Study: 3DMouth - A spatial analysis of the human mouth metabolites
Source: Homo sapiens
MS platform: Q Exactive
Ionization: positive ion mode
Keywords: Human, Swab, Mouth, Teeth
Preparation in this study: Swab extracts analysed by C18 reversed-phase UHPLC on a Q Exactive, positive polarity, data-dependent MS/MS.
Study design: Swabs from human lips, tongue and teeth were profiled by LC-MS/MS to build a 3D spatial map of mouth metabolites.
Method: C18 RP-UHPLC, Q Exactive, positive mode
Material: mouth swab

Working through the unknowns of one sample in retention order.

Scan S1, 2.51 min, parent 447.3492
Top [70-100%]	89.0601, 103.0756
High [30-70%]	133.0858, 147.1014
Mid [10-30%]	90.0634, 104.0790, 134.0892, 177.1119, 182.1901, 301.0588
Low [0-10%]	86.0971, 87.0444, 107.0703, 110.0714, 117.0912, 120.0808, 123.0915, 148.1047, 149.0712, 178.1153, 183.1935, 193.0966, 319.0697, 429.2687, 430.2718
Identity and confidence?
Low-mass fragments fit 103.0756 C5H11O2+, 89.0601 C4H9O2+, 87.0444 C4H7O2+. Possible markers: 89.0601 (polyethylene glycol unit). No confident formula. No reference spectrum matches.

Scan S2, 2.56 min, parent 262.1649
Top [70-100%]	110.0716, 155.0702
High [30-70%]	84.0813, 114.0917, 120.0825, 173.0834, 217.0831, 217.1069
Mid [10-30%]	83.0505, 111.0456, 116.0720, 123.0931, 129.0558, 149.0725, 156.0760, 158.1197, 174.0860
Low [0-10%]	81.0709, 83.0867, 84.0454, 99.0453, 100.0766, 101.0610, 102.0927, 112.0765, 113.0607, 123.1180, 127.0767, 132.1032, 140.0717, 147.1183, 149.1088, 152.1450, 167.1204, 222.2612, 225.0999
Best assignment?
Tentative composition C12H24NO5+. A better scan would help confirm this.

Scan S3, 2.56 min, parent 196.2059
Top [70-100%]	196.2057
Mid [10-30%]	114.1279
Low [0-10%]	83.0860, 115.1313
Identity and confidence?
Likely N,N-Dicyclohexylmethylamine, CN(C1CCCCC1)C1CCCCC1 (C13H25N, [M+H]+). Likely class: Organonitrogen compounds.
Annotated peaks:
- m/z 83.0860 C6H11+ (*C1CCCCC1)
- m/z 114.1279 C7H16N+ (*N(C)C1CCCCC1)
- m/z 196.2057 C13H26N+ (precursor)
Ranked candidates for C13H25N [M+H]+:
- N,N-Dicyclohexylmethylamine, CN(C1CCCCC1)C1CCCCC1 (88%)
- N-hept-6-enylcyclohexanamine, C=CCCCCCNC1CCCCC1 (5%)
- something else (7%)
